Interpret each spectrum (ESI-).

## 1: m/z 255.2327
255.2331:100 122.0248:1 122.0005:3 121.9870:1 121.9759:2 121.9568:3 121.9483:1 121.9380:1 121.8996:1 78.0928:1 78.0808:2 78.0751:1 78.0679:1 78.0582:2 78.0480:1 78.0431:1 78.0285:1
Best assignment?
Tentative composition C16H31O2-. A better scan would help confirm this. Elutes at 4 s.

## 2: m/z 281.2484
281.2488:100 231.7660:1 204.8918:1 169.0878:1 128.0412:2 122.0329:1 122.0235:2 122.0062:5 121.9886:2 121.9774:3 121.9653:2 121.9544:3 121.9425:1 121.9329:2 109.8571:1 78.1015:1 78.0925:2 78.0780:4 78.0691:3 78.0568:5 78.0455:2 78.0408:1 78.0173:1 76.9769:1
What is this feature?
Tentative composition C18H33O2-. Elutes at 4 s.

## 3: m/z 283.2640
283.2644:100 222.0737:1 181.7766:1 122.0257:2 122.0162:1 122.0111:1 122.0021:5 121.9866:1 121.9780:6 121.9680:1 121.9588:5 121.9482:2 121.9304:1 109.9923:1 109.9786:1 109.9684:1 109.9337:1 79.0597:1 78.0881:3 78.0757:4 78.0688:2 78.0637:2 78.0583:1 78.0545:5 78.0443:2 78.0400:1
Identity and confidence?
Tentative composition C18H35O2-. Elutes at 6 s.

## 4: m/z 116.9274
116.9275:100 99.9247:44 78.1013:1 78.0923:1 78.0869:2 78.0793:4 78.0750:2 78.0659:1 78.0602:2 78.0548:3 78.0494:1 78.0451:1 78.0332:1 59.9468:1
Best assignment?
Likely inorganic or metal-containing ion. A better scan would help confirm this. Estimated probability 0.78. Elutes at 10 s.

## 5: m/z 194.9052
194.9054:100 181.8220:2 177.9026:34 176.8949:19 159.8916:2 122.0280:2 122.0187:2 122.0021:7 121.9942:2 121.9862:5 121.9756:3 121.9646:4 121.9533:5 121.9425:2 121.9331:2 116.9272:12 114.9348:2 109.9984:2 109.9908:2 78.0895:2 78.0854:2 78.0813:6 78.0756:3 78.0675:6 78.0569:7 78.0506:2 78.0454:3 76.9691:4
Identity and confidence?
Likely inorganic or metal-containing ion. A better scan would help confirm this. Estimated probability 0.78. Elutes at 11 s.

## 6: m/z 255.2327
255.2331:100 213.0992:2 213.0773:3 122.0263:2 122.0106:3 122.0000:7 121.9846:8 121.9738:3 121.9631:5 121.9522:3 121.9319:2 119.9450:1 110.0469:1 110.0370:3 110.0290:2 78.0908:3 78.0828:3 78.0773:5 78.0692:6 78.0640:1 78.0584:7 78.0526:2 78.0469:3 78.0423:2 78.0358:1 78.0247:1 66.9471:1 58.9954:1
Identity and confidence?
Tentative composition C16H31O2-. Elutes at 80 s.

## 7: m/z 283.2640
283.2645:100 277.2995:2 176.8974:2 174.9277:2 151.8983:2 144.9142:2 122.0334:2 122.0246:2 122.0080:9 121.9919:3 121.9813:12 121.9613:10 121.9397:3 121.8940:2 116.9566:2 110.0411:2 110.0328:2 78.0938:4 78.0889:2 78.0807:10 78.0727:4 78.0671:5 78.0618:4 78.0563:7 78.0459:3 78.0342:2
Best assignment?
Tentative composition C18H35O2-. Elutes at 83 s.

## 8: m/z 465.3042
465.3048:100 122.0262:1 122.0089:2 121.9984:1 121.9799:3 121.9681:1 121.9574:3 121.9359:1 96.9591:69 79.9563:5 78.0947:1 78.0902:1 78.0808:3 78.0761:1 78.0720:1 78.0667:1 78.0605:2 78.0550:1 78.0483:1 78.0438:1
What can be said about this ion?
Tentative composition C27H45O4S-. Elutes at 134 s.

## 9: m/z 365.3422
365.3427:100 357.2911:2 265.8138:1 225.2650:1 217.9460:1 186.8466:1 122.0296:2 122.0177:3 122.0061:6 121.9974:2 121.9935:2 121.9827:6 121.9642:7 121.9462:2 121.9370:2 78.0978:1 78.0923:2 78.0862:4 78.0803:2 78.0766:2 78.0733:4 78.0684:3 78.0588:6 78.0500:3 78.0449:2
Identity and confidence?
Tentative composition C24H45O2-. Elutes at 138 s.

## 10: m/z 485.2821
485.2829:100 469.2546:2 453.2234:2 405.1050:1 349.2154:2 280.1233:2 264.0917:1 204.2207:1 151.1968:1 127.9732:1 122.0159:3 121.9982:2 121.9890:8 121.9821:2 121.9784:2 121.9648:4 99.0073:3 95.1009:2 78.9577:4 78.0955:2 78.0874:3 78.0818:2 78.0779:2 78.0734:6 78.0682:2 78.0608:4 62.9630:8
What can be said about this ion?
Tentative composition C29H42O4P-. Elutes at 138 s.

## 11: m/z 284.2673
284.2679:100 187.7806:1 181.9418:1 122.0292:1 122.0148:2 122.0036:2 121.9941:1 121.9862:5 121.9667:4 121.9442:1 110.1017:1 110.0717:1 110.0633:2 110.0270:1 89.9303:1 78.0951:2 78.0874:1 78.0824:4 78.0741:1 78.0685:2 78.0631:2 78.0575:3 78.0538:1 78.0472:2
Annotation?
Tentative composition C18H35O2-. The selected precursor is its M+1 isotope peak. Elutes at 140 s.

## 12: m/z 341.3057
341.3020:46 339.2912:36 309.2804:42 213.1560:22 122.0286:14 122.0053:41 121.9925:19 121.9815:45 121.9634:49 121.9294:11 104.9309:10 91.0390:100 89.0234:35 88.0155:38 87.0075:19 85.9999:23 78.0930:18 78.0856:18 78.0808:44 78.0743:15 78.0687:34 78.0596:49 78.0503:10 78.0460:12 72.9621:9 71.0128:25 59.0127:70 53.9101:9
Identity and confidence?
The ion is C21H41O3-. Elutes at 142 s.

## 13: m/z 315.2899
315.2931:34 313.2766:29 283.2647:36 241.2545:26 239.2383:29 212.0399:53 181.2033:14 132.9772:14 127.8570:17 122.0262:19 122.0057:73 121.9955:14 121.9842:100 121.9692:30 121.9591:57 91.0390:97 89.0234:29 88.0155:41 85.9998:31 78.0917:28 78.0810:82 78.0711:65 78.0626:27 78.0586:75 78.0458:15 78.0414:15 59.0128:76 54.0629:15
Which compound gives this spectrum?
Tentative composition C19H39O3-. Much of the strong signal is not assigned to this ion. Elutes at 142 s.

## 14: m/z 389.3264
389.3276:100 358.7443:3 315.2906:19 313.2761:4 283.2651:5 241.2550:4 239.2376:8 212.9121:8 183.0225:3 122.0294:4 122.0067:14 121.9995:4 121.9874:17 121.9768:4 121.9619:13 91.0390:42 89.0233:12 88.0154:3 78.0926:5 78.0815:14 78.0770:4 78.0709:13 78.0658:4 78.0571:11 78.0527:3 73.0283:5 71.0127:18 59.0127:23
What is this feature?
Tentative composition C22H45O5-. Elutes at 146 s.

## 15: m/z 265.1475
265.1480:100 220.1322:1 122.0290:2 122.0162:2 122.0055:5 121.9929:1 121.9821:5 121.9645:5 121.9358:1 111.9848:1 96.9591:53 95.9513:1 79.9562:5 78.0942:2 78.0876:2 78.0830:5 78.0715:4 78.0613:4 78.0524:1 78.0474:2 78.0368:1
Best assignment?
The ion is C12H25O4S-. A better scan would help confirm this. Elutes at 146 s.

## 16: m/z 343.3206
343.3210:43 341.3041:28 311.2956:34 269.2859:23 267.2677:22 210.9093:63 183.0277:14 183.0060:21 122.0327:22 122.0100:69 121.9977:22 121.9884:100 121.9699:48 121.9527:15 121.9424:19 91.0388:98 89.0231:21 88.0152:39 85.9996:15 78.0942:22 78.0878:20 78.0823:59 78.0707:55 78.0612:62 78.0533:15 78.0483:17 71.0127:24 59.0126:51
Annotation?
Tentative composition C21H43O3-. Much of the strong signal is not assigned to this ion. Elutes at 148 s.

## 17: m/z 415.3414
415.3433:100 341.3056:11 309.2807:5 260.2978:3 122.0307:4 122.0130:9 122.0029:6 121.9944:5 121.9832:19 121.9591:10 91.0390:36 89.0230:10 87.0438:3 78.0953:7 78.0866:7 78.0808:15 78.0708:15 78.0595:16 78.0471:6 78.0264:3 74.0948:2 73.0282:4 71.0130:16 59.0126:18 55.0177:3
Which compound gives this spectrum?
The ion is C24H47O5-. Elutes at 148 s.

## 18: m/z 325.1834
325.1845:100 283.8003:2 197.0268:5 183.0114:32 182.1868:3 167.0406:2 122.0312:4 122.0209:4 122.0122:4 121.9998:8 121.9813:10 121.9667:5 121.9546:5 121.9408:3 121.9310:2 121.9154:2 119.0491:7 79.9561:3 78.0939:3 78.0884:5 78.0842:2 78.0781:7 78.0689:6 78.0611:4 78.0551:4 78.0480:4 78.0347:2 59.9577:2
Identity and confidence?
The ion is C18H29O3S-. A better scan would help confirm this. Elutes at 152 s.

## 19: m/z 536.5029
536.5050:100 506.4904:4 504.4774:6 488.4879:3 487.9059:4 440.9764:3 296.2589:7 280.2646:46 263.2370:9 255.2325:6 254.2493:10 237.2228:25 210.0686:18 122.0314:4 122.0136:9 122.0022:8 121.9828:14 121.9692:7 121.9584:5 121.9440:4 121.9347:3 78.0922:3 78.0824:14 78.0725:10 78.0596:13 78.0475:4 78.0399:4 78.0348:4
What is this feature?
The ion is C34H66NO3-. A better scan would help confirm this. Elutes at 154 s.

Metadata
Organism or sample type: Mus musculus
Instrument: Thermo Q Exactive HF hybrid Orbitrap
Material: cultured cells
Treatment: DON (6-diazo-5-oxo-L-norleucine)
This injection: chromatography: HILIC; SeQuant ZIC- pHILIC (150 x 2.1mm, 5um)
Study: Targeting Pancreatic Cancer Metabolic Dependencies through Glutamine Antagonism.
